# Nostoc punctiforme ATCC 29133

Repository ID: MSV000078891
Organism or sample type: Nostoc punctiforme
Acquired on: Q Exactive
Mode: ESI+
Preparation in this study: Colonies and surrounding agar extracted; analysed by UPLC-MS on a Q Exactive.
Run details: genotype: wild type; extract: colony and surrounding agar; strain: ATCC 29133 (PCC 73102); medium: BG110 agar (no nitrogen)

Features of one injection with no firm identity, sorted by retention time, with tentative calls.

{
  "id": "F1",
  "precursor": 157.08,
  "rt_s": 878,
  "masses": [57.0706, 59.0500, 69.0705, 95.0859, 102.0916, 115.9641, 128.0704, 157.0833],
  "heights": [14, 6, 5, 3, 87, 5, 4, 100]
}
Low-mass fragments fit 69.0705 C5H9+, 57.0706 C4H9+. Formula: undetermined. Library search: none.

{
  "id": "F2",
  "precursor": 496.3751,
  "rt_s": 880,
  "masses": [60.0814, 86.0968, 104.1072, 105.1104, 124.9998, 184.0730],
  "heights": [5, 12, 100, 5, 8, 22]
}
Low-mass fragments fit 104.1072 C5H14NO+, 86.0968 C5H12N+. Often a marker: 104.1072 (choline); isomers are possible. Formula: undetermined. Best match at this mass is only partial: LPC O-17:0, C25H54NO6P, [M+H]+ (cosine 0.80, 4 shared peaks).

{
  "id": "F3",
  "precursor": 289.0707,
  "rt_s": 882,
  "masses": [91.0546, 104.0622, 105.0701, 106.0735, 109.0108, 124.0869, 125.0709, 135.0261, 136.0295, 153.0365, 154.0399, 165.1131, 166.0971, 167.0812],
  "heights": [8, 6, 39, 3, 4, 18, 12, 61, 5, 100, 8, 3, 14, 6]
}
Low-mass fragments fit 125.0709 C6H9N2O+, 124.0869 C6H10N3+, 105.0701 C8H9+, 91.0546 C7H7+. Formula: undetermined. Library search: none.

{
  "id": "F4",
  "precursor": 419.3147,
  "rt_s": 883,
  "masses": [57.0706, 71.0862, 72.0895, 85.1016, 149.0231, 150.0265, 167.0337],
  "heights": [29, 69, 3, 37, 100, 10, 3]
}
Low-mass fragments fit 85.1016 C6H13+, 71.0862 C5H11+, 57.0706 C4H9+. Formula: undetermined. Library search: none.

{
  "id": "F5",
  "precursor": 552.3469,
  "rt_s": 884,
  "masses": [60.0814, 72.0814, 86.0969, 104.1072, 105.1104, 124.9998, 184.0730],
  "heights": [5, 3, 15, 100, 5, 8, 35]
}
Low-mass fragments fit 104.1072 C5H14NO+, 86.0969 C5H12N+, 60.0814 C3H10N+. Often a marker: 104.1072 (choline); isomers are possible. Formula: undetermined. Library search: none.

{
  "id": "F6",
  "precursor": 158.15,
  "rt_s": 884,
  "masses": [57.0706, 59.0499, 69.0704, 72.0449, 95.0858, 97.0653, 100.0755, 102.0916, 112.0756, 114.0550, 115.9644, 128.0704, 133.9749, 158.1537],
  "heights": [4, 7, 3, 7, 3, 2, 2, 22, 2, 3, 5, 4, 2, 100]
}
Formula: undetermined. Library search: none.

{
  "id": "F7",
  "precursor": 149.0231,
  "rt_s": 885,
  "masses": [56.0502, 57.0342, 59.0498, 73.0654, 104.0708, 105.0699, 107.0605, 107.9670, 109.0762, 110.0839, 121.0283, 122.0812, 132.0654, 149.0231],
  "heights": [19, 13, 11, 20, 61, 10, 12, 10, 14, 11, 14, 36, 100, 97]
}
Low-mass fragments fit 57.0342 C3H5O+. Formula: undetermined. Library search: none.

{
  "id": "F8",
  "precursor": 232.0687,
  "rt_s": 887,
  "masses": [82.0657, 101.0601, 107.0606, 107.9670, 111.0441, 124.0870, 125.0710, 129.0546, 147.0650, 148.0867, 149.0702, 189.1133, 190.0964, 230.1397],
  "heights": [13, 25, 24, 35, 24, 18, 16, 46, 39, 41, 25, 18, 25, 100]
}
Low-mass fragments fit 129.0546 C6H9O3+, 125.0710 C6H9N2O+, 124.0870 C6H10N3+, 111.0441 C6H7O2+, 107.0606 C6H7N2+, 101.0601 C5H9O2+, 82.0657 C5H8N+. Formula: undetermined. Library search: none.

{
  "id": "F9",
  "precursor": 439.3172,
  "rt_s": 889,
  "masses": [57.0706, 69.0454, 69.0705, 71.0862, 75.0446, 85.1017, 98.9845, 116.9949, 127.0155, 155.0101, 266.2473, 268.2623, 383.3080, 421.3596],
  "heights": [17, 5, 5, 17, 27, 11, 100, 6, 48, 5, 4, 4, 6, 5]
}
Low-mass fragments fit 85.1017 C6H13+, 75.0446 C3H7O2+, 71.0862 C5H11+, 69.0705 C5H9+, 57.0706 C4H9+. Formula: undetermined. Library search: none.

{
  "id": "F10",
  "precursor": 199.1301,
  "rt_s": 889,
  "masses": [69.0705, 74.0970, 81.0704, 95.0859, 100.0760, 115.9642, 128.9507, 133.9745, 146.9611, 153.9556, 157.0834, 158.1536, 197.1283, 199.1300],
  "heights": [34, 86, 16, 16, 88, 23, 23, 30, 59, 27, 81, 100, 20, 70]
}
Formula: undetermined. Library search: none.

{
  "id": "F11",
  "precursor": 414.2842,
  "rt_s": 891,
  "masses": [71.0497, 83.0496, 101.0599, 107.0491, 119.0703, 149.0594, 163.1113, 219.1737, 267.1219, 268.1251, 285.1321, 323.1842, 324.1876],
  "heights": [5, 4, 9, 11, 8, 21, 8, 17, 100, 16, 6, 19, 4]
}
Low-mass fragments fit 119.0703 C5H11O3+, 107.0491 C7H7O+, 101.0599 C5H9O2+. Formula: undetermined. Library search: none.

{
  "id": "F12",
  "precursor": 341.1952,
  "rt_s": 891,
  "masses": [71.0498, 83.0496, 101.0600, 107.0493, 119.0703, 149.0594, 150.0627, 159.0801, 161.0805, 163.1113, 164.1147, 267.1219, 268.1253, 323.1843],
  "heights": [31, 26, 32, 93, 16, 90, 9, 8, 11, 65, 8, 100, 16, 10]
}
Low-mass fragments fit 119.0703 C5H11O3+, 107.0493 C7H7O+, 101.0600 C5H9O2+, 83.0496 C5H7O+, 71.0498 C4H7O+. Formula: undetermined. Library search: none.

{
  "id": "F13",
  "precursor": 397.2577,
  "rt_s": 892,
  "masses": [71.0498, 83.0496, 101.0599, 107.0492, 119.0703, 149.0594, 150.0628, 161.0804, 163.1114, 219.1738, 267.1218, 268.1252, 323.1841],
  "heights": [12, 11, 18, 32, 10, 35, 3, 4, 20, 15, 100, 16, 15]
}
Low-mass fragments fit 119.0703 C5H11O3+, 107.0492 C7H7O+, 101.0599 C5H9O2+, 83.0496 C5H7O+, 71.0498 C4H7O+. Formula: undetermined. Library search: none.

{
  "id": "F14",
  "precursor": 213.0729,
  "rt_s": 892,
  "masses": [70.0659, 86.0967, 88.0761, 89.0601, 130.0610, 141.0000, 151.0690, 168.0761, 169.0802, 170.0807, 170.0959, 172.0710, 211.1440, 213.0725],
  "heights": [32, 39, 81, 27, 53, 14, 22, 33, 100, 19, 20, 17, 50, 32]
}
Low-mass fragments fit 89.0601 C4H9O2+. Often a marker: 89.0601 (polyethylene glycol unit); isomers are possible. Formula: undetermined. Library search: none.

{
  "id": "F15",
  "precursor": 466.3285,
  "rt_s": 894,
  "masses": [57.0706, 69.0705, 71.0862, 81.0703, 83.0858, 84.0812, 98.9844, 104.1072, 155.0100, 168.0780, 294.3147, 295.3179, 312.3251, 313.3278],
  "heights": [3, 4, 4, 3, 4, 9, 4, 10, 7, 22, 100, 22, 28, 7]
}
Low-mass fragments fit 104.1072 C5H14NO+, 84.0812 C5H10N+. Formula: undetermined. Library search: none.

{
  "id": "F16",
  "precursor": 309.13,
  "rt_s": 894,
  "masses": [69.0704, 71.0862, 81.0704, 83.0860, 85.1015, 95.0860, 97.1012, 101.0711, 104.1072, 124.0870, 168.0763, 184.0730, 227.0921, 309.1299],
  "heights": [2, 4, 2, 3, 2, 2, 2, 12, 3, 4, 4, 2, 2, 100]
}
Low-mass fragments fit 124.0870 C6H10N3+, 104.1072 C5H14NO+, 101.0711 C4H9N2O+, 97.1012 C7H13+, 95.0860 C7H11+, 85.1015 C6H13+, 83.0860 C6H11+, 81.0704 C6H9+, 71.0862 C5H11+, 69.0704 C5H9+. Often a marker: 104.1072 (choline); isomers are possible. Formula: undetermined. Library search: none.

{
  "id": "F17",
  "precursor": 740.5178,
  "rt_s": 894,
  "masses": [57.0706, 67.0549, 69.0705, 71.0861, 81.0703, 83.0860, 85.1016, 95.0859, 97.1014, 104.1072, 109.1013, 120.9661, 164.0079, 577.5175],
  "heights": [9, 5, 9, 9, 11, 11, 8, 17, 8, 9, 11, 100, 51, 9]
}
Low-mass fragments fit 109.1013 C8H13+, 104.1072 C5H14NO+, 97.1014 C7H13+, 95.0859 C7H11+, 85.1016 C6H13+, 83.0860 C6H11+, 81.0703 C6H9+, 71.0861 C5H11+, 69.0705 C5H9+, 67.0549 C5H7+, 57.0706 C4H9+. Formula: undetermined. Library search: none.

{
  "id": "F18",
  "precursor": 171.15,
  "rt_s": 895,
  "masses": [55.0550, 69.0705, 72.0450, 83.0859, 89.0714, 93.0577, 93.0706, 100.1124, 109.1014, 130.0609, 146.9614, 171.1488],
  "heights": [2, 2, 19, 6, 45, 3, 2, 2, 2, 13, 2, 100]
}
Low-mass fragments fit 109.1014 C8H13+, 100.1124 C6H14N+, 89.0714 C3H9N2O+, 83.0859 C6H11+, 72.0450 C3H6NO+, 69.0705 C5H9+, 55.0550 C4H7+. Formula: undetermined. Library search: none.

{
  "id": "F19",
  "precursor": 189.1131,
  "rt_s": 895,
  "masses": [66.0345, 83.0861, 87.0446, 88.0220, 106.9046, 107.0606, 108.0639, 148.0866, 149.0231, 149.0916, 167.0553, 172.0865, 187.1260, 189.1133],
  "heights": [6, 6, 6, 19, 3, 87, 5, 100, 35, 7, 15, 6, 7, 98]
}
Low-mass fragments fit 107.0606 C6H7N2+, 87.0446 C4H7O2+, 83.0861 C6H11+, 66.0345 C4H4N+. Formula: undetermined. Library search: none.

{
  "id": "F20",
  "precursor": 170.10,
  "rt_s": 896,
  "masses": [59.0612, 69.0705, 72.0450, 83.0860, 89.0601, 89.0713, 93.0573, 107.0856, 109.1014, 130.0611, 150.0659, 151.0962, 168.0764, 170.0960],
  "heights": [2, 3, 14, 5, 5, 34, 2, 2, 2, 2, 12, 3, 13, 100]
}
Low-mass fragments fit 109.1014 C8H13+, 107.0856 C8H11+, 89.0713 C3H9N2O+, 83.0860 C6H11+, 69.0705 C5H9+. Formula: undetermined. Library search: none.

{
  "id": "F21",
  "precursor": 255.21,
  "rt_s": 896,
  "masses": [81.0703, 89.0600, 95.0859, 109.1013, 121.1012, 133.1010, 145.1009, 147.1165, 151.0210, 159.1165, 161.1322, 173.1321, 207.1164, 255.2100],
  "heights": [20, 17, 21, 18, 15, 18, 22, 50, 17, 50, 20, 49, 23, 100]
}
Low-mass fragments fit 133.1010 C10H13+, 121.1012 C9H13+, 109.1013 C8H13+, 95.0859 C7H11+, 81.0703 C6H9+. Formula: undetermined. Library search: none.

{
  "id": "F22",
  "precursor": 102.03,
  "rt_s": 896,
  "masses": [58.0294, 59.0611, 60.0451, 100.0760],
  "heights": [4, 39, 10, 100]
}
Formula: undetermined. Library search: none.

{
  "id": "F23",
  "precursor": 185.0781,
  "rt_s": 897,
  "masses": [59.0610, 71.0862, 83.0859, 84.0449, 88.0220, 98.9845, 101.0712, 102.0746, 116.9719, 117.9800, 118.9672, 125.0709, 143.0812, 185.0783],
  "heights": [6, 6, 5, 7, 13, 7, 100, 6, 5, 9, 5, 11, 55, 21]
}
Low-mass fragments fit 125.0709 C6H9N2O+, 71.0862 C5H11+. Formula: undetermined. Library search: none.

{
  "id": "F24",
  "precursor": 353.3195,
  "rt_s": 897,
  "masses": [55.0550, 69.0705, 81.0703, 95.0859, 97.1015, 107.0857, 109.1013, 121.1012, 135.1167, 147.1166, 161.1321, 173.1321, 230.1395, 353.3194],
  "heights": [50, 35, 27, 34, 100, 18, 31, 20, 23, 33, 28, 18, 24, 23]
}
Low-mass fragments fit 135.1167 C10H15+, 121.1012 C9H13+, 109.1013 C8H13+, 107.0857 C8H11+, 97.1015 C7H13+, 95.0859 C7H11+, 81.0703 C6H9+, 69.0705 C5H9+, 55.0550 C4H7+. Formula: undetermined. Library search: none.

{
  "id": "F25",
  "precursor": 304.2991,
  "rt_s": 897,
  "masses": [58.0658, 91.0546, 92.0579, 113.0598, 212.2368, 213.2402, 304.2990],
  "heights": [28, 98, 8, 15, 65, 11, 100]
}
Low-mass fragments fit 91.0546 C7H7+, 58.0658 C3H8N+. Often a marker: 91.0546 (benzyl or tropylium); isomers are possible. Formula: undetermined. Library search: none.

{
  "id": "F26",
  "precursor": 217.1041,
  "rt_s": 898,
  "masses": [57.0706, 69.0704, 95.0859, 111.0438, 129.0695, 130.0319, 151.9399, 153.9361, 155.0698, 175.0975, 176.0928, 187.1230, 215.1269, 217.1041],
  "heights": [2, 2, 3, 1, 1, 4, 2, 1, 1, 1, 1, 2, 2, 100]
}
Low-mass fragments fit 57.0706 C4H9+. Formula: undetermined. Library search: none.

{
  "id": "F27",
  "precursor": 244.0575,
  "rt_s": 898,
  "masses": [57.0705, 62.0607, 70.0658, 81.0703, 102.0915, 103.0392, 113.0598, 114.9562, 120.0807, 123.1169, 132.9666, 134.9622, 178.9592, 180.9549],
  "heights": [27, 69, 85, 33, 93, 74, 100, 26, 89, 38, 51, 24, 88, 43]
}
Low-mass fragments fit 120.0807 C8H10N+, 113.0598 C6H9O2+, 103.0392 C4H7O3+, 102.0915 C5H12NO+, 81.0703 C6H9+, 70.0658 C4H8N+, 62.0607 C2H8NO+, 57.0705 C4H9+. Often a marker: 120.0807 (phenylalanine immonium), 70.0658 (proline immonium); isomers are possible. Formula: undetermined. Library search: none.

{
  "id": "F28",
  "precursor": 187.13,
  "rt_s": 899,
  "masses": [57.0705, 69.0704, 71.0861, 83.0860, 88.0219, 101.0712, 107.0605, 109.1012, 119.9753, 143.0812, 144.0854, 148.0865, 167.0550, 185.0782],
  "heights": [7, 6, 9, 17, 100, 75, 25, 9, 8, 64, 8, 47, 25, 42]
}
Formula: undetermined. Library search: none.

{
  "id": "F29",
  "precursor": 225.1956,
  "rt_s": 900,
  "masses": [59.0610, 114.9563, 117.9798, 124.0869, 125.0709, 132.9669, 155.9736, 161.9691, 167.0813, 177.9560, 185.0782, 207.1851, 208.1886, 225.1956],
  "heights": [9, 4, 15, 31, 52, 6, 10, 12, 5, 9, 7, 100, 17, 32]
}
Low-mass fragments fit 125.0709 C6H9N2O+, 59.0610 C2H7N2+. Formula: undetermined. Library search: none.
